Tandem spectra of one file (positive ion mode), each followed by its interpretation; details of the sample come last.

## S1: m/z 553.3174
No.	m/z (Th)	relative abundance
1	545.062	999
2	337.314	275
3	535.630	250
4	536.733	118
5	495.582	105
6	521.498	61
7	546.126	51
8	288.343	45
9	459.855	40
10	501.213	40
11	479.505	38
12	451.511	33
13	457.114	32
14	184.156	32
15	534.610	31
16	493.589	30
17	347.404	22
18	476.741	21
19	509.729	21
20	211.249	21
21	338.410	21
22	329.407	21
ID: Ion formula probably C24H50NaO12+. This ion alone may not settle the call. tR 4.0 min.

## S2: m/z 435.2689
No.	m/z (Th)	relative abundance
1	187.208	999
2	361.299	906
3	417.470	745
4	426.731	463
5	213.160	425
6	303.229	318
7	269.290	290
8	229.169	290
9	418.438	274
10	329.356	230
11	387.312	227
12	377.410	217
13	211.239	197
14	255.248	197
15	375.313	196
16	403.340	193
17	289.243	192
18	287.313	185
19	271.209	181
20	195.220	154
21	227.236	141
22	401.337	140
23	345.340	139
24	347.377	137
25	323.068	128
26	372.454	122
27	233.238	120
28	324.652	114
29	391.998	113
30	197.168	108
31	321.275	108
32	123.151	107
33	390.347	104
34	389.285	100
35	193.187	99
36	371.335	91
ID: Neutral losses: C5H8O4 to 303.229. No confident formula. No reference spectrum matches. tR 4.1 min.

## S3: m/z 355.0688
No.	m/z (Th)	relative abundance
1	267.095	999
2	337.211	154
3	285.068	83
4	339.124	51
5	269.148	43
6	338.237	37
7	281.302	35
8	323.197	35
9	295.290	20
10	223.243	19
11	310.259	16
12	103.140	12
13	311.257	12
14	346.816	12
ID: Likely siloxane background ion. A better scan would help confirm this. tR 3.5 min.

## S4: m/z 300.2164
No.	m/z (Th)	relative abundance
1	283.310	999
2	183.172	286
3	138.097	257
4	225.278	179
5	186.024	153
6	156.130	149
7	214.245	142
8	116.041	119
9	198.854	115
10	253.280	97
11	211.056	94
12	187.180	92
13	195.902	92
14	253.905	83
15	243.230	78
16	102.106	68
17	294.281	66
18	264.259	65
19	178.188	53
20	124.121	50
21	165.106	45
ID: Ion formula probably C16H30NO4+. A better scan would help confirm this. Some main peaks are unassigned, so the spectrum may be mixed. tR 4.2 min.

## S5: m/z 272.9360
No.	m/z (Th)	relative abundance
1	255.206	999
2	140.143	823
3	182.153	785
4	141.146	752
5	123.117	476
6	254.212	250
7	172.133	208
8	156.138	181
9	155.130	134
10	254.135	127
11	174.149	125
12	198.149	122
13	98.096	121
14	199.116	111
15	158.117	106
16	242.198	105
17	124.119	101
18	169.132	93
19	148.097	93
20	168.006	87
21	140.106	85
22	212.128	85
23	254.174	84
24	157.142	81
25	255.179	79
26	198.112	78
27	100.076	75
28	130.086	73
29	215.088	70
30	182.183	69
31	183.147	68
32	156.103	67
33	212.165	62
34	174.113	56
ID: No confident formula. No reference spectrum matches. tR 3.8 min.

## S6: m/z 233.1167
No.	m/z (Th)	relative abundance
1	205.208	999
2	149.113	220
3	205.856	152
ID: The ion is C14H17O3+. A better scan would help confirm this. Some main peaks are unassigned, so the spectrum may be mixed. tR 4.0 min.

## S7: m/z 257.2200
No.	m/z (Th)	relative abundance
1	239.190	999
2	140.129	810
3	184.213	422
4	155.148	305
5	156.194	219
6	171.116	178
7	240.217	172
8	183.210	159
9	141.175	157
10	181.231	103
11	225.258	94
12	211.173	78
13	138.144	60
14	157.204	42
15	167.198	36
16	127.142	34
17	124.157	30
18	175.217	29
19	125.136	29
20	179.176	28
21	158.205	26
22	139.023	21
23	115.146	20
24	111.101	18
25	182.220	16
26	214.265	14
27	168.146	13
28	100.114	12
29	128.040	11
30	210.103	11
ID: Ion formula probably C14H29N2O2+. A better scan would help confirm this. Some main peaks are unassigned, so the spectrum may be mixed. tR 4.0 min.

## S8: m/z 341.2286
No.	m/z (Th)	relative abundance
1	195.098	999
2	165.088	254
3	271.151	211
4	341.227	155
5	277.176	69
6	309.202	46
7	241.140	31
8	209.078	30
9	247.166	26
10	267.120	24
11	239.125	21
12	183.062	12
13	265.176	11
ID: Candidate ion formulas, none certain: C17H34NaO5+, score 0.12. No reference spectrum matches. tR 4.2 min.

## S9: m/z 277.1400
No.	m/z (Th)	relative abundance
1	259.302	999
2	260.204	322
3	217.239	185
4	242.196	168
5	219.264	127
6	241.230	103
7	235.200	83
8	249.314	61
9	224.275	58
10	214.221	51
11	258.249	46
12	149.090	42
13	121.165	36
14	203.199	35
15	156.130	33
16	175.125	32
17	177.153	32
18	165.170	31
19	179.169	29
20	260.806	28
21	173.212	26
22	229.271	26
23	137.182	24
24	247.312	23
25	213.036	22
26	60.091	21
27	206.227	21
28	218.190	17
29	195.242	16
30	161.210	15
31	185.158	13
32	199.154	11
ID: Ion formula probably C14H22NaO4+. This ion alone may not settle the call. Some main peaks are unassigned, so the spectrum may be mixed. tR 4.2 min.

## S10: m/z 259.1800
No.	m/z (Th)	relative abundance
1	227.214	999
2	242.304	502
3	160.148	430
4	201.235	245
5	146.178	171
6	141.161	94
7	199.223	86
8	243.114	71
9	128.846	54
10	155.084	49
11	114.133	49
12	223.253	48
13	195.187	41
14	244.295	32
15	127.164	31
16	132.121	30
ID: Ion formula probably C16H23N2O+. A better scan would help confirm this. Some main peaks are unassigned, so the spectrum may be mixed. tR 3.9 min.

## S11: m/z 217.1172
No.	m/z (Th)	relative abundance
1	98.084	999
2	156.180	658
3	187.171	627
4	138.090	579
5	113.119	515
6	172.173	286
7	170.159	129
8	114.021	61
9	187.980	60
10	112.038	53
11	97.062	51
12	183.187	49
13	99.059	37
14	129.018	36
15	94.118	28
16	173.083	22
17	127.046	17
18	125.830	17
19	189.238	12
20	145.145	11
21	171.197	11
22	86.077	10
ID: Likely formula C9H16N2O4 ([M+H]+, ion C9H17N2O4+). tR 4.3 min.

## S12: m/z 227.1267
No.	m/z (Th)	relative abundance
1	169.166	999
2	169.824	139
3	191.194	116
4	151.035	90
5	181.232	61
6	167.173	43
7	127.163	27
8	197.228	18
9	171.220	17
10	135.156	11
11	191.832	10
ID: The ion is C12H19O4+. A better scan would help confirm this. Some main peaks are unassigned, so the spectrum may be mixed. tR 3.5 min.

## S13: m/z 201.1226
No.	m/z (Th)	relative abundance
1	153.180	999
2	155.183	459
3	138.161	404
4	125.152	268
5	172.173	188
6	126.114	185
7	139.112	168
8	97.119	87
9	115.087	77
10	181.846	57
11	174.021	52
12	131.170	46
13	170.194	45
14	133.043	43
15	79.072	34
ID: Ion formula probably C9H17N2O3+. A better scan would help confirm this. Some main peaks are unassigned, so the spectrum may be mixed. tR 3.6 min.

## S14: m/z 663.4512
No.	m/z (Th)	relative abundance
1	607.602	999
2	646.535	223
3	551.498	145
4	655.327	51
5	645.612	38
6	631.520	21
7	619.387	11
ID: The ion is C42H64O4P+. A better scan would help confirm this. Some main peaks are unassigned, so the spectrum may be mixed. tR 3.8 min.

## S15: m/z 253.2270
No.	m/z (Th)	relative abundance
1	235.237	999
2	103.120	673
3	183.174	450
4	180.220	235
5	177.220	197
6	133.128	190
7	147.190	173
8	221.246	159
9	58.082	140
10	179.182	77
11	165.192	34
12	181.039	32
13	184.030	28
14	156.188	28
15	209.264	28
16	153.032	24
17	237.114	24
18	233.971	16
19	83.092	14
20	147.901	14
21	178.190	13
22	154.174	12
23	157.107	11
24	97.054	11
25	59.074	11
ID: Ion formula probably C15H29N2O+. A better scan would help confirm this. Some main peaks are unassigned, so the spectrum may be mixed. tR 3.9 min.

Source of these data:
Species: Homo sapiens
Mass spectrometer: LTQ Orbitrap Velos
Sample: material: primary human airway epithelial cells; time: 0 h; treatment: mock infection; method: lipidomics LC-MS/MS positive mode, HSS T3 column, LTQ Orbitrap Velos
Dataset: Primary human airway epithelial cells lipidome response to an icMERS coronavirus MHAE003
